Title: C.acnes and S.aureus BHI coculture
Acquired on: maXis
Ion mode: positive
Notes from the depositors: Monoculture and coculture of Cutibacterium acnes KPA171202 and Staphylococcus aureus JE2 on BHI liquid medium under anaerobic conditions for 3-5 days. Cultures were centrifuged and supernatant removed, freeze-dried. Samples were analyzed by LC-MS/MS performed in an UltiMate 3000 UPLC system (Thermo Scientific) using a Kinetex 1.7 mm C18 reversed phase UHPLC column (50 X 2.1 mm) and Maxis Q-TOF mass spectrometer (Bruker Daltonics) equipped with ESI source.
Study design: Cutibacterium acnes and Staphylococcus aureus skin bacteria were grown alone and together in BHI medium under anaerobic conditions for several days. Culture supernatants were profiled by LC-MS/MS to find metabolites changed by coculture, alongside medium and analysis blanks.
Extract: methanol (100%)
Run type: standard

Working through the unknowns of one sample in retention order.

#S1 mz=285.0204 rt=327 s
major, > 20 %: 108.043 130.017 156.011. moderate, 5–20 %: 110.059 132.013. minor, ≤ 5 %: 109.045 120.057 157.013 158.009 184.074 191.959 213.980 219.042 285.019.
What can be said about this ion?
[M+H]+ of C10H9ClN4O2S, probably Sulfachloropyridazine, Nc1ccc(S(=O)(=O)Nc2ccc(Cl)nn2)cc1. Class: Benzene and substituted derivatives. Confidence 0.88.
Structure candidates for C10H9ClN4O2S [M+H]+, most likely first: 0.88 Sulfachloropyridazine, Nc1ccc(S(=O)(=O)Nc2ccc(Cl)nn2)cc1 | 0.04 Sulfaclozine, Nc1ccc(S(=O)(=O)Nc2cncc(Cl)n2)cc1 | 0.08 something else
Annotated peaks: m/z 108.043 C6H6NO+ | m/z 110.059 C6H8NO+ | m/z 130.017 C4H5ClN3+ | m/z 156.011 C6H6NO2S+ | m/z 285.019 C10H10ClN4O2S+ (precursor)

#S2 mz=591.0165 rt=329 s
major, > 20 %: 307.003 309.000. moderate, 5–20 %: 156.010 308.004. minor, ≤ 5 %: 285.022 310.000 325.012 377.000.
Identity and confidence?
Ion formula C20H18Cl2N8NaO4S2+; adduct and structure open.

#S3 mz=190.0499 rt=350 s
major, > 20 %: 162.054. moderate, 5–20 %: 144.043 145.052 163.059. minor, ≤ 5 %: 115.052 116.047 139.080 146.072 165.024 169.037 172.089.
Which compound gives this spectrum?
Ion formula probably C10H8NO3+. This spectrum alone may not be enough to confirm it. Confidence 0.76.
Structure candidates for C10H7NO3 [M+H]+, most likely first: 0.20 Kynurenic acid, O=C(O)c1cc(=O)c2ccccc2[nH]1 | 0.05 8-hydroxy-2-quinolinecarboxylic acid, O=C(O)c1ccc2cccc(O)c2n1 | 0.75 something else
Annotated peaks: m/z 144.043 C9H6NO+ | m/z 162.054 C9H8NO2+

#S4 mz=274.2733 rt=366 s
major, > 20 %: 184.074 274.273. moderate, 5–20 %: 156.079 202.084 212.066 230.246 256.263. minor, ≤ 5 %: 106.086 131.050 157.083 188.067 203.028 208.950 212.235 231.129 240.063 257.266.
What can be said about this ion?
Losses from the precursor: H2O to 256.263. Fragments with one fitting formula: 106.086 C4H12NO2+. No confident formula. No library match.

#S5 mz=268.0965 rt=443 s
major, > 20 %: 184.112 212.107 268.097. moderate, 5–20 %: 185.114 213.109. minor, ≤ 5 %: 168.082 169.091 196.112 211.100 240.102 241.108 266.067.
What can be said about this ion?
Ranked ion formulas (unconfirmed): C16H14NO3+, score 0.88. Assuming C16H14NO3+: peaks explained: 212.107 C14H14NO+, 184.112 C13H14N+. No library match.

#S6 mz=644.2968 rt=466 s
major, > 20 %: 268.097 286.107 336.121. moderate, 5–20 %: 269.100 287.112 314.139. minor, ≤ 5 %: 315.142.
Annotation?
[2M+NH4]+ of C18H19NO4, probably Coumarin 314, CCOC(=O)c1cc2cc3c4c(c2oc1=O)CCCN4CCC3. Another ion of the same compound would help confirm this. Confidence 0.79.
Annotated peaks: m/z 268.097 C16H14NO3+ | m/z 314.139 C21H18N2O+• | m/z 336.121 C20H18NO4+

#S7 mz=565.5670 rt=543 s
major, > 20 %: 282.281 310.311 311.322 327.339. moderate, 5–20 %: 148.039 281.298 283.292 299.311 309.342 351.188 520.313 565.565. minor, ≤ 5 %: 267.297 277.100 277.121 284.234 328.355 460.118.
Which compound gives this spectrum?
Ion formula C36H73N2O2+; adduct and structure open. This scan alone may not settle the call.

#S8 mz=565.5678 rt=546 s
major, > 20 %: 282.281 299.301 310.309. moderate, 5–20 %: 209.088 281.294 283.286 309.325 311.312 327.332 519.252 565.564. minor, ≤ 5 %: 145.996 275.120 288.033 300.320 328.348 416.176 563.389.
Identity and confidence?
Ion formula C36H73N2O2+; adduct and structure open. This scan alone may not settle the call.

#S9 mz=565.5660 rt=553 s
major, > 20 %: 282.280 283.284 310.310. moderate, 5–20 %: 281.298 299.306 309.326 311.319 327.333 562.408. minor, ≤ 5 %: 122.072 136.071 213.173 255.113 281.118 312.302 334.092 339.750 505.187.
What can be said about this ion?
Ion formula C36H73N2O2+; adduct and structure open. This scan alone may not settle the call.

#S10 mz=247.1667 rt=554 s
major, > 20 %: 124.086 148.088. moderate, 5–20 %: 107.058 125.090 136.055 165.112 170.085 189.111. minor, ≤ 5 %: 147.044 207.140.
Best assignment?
Ion formula probably C12H19N6+. This scan alone may not settle the call. Confidence 0.89.
Annotated peaks: m/z 124.086 C6H10N3+ | m/z 165.112 C8H13N4+

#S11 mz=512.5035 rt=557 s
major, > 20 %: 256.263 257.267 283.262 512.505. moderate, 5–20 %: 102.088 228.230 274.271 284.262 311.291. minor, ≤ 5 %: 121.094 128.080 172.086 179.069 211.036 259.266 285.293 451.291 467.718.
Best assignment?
Ion formula C32H66NO3+; adduct and structure open. This scan alone may not settle the call. Confidence 0.97.
Annotated peaks: m/z 228.230 C14H30NO+ | m/z 256.263 C16H34NO+ | m/z 283.262 C18H35O2+ | m/z 512.505 C32H66NO3+ (precursor)

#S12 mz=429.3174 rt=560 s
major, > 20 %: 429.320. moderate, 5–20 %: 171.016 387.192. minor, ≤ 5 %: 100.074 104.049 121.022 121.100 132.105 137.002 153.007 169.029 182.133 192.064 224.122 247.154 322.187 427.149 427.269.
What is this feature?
Fragments with one fitting formula: 121.100 C9H13+, 104.049 C7H6N+. No confident formula. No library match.

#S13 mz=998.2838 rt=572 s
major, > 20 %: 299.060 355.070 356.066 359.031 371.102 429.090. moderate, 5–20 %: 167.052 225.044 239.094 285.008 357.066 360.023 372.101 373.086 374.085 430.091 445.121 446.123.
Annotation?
Likely siloxane background ion. Confidence 0.95.

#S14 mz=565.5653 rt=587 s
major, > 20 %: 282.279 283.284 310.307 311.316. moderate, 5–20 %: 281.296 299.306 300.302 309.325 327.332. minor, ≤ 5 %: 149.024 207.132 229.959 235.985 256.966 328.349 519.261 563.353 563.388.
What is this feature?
Ion formula C36H73N2O2+; adduct and structure open. This scan alone may not settle the call.

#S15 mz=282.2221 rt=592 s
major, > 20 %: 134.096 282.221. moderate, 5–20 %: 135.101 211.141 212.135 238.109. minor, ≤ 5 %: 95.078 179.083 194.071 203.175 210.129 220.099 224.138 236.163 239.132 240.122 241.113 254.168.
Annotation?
Tentatively DBDPA, CC(C)(C)c1ccc(Nc2ccc(C(C)(C)C)cc2)cc1 or a related isomer (C20H27N, [M+H]+). Confidence 0.63.
Structure candidates for C20H27N [M+H]+, most likely first: 0.44 DBDPA, CC(C)(C)c1ccc(Nc2ccc(C(C)(C)C)cc2)cc1 | 0.13 N-phenyl-4-(2,4,4-trimethylpentan-2-yl)aniline, CC(C)(C)CC(C)(C)c1ccc(Nc2ccccc2)cc1 | 0.43 something else
Annotated peaks: m/z 134.096 C9H12N+ | m/z 282.221 C20H28N+ (precursor)

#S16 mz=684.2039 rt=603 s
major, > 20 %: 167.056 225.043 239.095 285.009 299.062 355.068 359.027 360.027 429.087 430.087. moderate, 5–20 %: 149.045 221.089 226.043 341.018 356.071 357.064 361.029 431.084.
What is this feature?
Likely siloxane background ion. Confidence 0.95.

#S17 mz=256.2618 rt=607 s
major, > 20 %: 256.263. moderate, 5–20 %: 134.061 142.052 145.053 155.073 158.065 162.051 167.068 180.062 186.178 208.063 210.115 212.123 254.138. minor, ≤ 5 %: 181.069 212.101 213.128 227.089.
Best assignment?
Ion formula probably C16H34NO+. This scan alone may not settle the call.

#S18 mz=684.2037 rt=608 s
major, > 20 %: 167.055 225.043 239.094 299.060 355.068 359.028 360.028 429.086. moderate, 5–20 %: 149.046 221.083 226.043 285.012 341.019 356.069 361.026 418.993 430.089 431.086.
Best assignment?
Likely siloxane background ion. Confidence 0.95.

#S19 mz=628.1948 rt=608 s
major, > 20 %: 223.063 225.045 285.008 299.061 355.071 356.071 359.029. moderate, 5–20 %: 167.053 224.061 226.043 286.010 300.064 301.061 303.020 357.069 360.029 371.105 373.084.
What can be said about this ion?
Likely siloxane background ion. Confidence 0.95.

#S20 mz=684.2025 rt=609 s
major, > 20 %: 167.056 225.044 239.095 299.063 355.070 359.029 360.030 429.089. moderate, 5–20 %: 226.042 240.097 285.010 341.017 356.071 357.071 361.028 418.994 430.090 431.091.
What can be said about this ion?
Likely siloxane background ion. Confidence 0.95.

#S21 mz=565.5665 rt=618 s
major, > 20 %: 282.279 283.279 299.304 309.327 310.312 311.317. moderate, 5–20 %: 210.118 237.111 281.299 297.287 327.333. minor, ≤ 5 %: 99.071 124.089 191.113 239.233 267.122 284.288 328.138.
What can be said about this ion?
Ion formula C36H73N2O2+; adduct and structure open. This scan alone may not settle the call.

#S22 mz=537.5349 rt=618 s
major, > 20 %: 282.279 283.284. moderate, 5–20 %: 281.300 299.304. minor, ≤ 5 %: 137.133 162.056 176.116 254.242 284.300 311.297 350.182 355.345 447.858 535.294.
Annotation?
Ion formula C34H69N2O2+; adduct and structure open. This scan alone may not settle the call.

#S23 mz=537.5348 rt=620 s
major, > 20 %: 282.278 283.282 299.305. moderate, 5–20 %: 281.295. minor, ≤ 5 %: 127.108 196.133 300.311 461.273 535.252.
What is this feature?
Tentatively N-[2-(hexadecanoylamino)ethyl]hexadecanamide, CCCCCCCCCCCCCCCC(=O)NCCNC(=O)CCCCCCCCCCCCCCC or a related isomer (C34H68N2O2, [M+H]+). Confidence 0.68.
Structure candidates for C34H68N2O2 [M+H]+, most likely first: 0.68 N-[2-(hexadecanoylamino)ethyl]hexadecanamide, CCCCCCCCCCCCCCCC(=O)NCCNC(=O)CCCCCCCCCCCCCCC | 0.32 something else
Annotated peaks: m/z 281.295 C18H37N2+ | m/z 282.278 C18H36NO+ | m/z 299.305 C18H39N2O+

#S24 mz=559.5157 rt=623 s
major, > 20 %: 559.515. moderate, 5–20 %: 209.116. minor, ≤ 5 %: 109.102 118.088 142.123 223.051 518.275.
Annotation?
Ion formula C34H68N2NaO2+; adduct and structure open. Another ion of the same compound would help confirm this.

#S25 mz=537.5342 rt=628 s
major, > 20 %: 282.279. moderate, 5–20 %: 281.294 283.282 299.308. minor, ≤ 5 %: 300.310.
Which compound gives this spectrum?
Tentatively N-[2-(hexadecanoylamino)ethyl]hexadecanamide, CCCCCCCCCCCCCCCC(=O)NCCNC(=O)CCCCCCCCCCCCCCC or a related isomer (C34H68N2O2, [M+H]+). This scan alone may not settle the call. Confidence 0.62.
Structure candidates for C34H68N2O2 [M+H]+, most likely first: 0.62 N-[2-(hexadecanoylamino)ethyl]hexadecanamide, CCCCCCCCCCCCCCCC(=O)NCCNC(=O)CCCCCCCCCCCCCCC | 0.38 something else
Annotated peaks: m/z 281.294 C18H37N2+ | m/z 282.279 C18H36NO+
